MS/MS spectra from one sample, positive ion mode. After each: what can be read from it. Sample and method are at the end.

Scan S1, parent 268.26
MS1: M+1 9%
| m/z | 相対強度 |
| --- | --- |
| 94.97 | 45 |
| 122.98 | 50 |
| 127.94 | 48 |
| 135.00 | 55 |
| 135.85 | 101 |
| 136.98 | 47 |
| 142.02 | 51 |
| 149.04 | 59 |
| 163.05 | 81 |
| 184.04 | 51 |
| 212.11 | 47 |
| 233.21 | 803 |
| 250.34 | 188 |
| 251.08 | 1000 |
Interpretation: Tentative composition C17H34NO+. The call may need more than this one scan. RT 3463 s. Energy setting: 35.

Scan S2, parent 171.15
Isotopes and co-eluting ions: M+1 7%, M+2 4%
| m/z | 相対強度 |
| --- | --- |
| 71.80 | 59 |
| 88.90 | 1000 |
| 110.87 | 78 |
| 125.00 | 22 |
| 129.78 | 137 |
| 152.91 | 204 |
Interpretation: Tentative composition C9H19N2O+. The call may need more than this one scan. RT 3314 s. Energy setting: 35.

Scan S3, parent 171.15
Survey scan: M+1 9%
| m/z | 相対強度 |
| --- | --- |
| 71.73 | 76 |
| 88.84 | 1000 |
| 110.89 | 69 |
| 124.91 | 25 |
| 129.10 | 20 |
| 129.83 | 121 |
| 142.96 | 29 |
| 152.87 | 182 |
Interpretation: Tentative composition C9H19N2O+. The call may need more than this one scan. RT 3330 s. Energy setting: 35.

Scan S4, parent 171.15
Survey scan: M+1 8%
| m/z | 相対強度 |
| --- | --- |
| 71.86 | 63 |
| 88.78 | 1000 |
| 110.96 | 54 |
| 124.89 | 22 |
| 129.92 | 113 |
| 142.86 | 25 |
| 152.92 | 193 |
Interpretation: Tentative composition C9H19N2O+. The call may need more than this one scan. RT 3303 s. Energy setting: 35.

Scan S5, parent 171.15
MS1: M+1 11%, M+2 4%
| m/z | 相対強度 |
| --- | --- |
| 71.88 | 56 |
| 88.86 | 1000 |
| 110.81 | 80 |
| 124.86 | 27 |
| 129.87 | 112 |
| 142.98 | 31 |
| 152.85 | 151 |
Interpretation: Tentative composition C9H19N2O+. The call may need more than this one scan. RT 3326 s. Energy setting: 35.

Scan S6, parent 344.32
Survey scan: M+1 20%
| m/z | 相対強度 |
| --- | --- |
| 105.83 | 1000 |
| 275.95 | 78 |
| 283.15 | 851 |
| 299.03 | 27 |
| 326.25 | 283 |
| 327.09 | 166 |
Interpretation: Tentative composition C20H42NO3+. The call may need more than this one scan. RT 3294 s. Energy setting: 35.

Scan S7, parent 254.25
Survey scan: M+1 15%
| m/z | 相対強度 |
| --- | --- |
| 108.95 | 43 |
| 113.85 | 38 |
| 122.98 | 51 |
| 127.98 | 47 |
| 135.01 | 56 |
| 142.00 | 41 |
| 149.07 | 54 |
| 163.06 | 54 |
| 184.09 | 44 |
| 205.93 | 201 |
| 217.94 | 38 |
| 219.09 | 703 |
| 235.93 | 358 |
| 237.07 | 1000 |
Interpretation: Tentative composition C16H32NO+. The call may need more than this one scan. RT 3264 s. Energy setting: 35.

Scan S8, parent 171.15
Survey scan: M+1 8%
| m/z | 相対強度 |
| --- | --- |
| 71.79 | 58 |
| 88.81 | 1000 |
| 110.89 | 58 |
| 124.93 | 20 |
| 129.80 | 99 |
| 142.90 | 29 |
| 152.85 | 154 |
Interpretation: Tentative composition C9H19N2O+. The call may need more than this one scan. RT 3269 s. Energy setting: 35.

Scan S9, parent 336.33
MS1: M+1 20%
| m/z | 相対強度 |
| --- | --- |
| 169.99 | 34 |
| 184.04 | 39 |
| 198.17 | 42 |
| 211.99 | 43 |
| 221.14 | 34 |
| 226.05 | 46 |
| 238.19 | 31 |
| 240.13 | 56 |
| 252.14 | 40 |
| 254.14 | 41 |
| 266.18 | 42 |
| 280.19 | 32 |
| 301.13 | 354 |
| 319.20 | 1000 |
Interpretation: Tentative composition C22H42NO+. The call may need more than this one scan. RT 3435 s. Energy setting: 35.

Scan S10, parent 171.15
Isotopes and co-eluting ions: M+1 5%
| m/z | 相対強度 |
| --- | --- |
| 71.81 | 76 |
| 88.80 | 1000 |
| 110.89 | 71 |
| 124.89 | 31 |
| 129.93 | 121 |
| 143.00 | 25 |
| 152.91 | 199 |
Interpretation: Tentative composition C9H19N2O+. The call may need more than this one scan. RT 3487 s. Energy setting: 35.

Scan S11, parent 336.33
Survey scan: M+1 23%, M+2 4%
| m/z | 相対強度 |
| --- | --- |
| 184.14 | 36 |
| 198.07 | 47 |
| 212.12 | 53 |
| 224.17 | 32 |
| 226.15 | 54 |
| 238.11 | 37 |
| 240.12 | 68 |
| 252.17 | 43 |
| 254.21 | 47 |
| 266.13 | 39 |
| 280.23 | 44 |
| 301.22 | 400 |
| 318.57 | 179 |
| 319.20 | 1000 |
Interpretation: Tentative composition C22H42NO+. The call may need more than this one scan. RT 3438 s. Energy setting: 35.

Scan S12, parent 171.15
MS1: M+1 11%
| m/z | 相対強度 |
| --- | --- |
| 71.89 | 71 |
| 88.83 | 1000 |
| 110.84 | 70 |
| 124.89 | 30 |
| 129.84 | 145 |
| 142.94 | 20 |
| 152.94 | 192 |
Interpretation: Tentative composition C9H19N2O+. The call may need more than this one scan. RT 3328 s. Energy setting: 35.

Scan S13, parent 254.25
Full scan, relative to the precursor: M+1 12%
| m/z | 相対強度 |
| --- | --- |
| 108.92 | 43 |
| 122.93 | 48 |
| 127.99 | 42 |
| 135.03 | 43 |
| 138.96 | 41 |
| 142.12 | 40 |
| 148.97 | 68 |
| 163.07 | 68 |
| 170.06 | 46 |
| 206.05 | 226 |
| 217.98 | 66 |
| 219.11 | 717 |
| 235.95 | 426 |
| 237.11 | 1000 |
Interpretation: Tentative composition C16H32NO+. The call may need more than this one scan. RT 3266 s. Energy setting: 35.

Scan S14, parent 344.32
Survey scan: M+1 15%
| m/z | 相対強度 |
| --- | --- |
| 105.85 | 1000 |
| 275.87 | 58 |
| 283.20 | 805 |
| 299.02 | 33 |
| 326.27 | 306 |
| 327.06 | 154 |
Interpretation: Tentative composition C20H42NO3+. The call may need more than this one scan. RT 3284 s. Energy setting: 35.

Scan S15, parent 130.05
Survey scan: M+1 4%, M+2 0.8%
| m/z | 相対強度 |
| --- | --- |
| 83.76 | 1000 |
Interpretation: Tentative composition C5H8NO3+. The call may need more than this one scan. RT 3387 s. Energy setting: 35.

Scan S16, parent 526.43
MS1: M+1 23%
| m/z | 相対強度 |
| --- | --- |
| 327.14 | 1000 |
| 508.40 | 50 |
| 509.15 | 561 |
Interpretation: Tentative composition C27H60NO8+. The call may need more than this one scan. RT 3476 s. Energy setting: 35.

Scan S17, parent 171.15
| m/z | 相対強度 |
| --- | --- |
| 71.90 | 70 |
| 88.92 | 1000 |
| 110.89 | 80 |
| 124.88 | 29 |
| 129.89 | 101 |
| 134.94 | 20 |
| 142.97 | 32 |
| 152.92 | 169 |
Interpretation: Tentative composition C9H19N2O+. The call may need more than this one scan. RT 3517 s. Energy setting: 35.

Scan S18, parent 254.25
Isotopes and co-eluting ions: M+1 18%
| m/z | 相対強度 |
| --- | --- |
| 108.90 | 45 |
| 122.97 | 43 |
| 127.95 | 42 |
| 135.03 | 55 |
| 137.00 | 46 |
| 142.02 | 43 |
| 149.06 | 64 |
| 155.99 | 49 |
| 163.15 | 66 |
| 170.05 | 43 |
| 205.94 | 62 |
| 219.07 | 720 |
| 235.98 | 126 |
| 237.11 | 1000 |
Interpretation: Tentative composition C16H32NO+. The call may need more than this one scan. RT 3257 s. Energy setting: 35.

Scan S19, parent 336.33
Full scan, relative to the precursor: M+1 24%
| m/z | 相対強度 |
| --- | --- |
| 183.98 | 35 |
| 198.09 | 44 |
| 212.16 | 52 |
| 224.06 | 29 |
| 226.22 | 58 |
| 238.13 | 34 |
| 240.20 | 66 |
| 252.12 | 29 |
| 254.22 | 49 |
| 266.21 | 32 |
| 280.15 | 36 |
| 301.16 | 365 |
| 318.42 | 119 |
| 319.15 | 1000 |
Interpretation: Tentative composition C22H42NO+. The call may need more than this one scan. RT 3444 s. Energy setting: 35.

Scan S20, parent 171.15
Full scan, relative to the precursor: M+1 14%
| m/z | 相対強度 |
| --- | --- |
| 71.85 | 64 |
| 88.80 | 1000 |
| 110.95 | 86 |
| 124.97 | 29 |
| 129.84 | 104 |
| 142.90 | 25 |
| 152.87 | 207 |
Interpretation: Tentative composition C9H19N2O+. The call may need more than this one scan. RT 3508 s. Energy setting: 35.

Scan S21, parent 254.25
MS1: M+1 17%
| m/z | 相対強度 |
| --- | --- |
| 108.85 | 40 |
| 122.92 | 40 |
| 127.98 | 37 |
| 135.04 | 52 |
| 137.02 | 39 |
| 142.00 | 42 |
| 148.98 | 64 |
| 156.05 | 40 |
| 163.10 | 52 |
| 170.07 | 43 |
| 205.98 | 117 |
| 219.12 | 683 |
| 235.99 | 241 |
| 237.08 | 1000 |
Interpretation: Tentative composition C16H32NO+. The call may need more than this one scan. RT 3262 s. Energy setting: 35.

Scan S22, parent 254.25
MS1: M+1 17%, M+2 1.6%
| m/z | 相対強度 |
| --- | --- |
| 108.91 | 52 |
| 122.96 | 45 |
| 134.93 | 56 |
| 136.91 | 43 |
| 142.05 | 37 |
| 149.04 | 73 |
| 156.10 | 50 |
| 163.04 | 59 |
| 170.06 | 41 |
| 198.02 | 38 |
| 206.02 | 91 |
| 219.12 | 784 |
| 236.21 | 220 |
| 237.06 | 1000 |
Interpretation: Tentative composition C16H32NO+. The call may need more than this one scan. RT 3258 s. Energy setting: 35.

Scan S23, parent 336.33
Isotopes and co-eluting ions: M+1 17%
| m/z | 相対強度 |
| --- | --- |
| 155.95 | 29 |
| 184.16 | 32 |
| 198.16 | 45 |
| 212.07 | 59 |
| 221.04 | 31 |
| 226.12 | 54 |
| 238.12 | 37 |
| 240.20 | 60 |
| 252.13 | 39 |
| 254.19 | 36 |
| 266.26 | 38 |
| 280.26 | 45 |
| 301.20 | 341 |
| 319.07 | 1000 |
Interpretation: Tentative composition C22H42NO+. The call may need more than this one scan. RT 3440 s. Energy setting: 35.

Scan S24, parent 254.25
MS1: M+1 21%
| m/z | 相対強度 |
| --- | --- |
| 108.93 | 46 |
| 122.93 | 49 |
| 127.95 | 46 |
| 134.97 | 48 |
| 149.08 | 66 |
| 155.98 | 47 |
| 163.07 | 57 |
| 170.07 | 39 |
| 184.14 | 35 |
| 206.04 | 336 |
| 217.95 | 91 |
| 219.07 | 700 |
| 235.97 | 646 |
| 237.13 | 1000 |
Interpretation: Tentative composition C16H32NO+. The call may need more than this one scan. RT 3268 s. Energy setting: 35.

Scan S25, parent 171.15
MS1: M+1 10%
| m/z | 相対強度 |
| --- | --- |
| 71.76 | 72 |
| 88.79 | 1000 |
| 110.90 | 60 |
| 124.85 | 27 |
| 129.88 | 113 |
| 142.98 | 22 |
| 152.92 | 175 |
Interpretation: Tentative composition C9H19N2O+. The call may need more than this one scan. RT 3317 s. Energy setting: 35.

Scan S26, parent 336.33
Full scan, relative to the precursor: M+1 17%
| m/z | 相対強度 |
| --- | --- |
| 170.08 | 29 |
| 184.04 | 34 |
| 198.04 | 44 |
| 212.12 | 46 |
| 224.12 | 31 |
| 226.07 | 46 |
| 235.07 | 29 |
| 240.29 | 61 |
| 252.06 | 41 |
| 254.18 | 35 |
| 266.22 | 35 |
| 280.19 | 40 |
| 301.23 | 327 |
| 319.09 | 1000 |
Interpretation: Tentative composition C22H42NO+. The call may need more than this one scan. RT 3446 s. Energy setting: 35.

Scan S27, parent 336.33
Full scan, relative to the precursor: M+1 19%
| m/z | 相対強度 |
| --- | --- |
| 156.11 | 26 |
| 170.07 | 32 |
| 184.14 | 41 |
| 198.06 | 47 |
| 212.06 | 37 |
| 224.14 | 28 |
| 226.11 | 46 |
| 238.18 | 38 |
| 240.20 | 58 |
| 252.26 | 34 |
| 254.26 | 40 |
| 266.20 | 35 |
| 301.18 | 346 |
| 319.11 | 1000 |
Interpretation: Tentative composition C22H42NO+. The call may need more than this one scan. RT 3442 s. Energy setting: 35.

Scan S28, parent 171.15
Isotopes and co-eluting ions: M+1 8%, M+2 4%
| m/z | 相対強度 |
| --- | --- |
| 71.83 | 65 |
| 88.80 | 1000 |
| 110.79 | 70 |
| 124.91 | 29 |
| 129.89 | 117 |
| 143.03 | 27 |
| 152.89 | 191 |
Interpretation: Tentative composition C9H19N2O+. The call may need more than this one scan. RT 3321 s. Energy setting: 35.

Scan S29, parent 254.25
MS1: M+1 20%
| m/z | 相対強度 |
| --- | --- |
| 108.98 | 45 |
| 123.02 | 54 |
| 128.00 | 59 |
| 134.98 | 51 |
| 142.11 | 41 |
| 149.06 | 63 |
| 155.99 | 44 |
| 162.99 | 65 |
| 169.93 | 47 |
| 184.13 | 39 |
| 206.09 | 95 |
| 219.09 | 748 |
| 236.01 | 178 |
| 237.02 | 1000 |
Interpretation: Tentative composition C16H32NO+. The call may need more than this one scan. RT 3260 s. Energy setting: 35.

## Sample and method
Species named by the depositors: Solanum lycopersicum
MS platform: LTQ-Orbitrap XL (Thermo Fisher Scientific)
Sample: tissue: fruit; organism: Solanum lycopersicum; dev stage: stage 4 fruit; isolate: KTP001
Title: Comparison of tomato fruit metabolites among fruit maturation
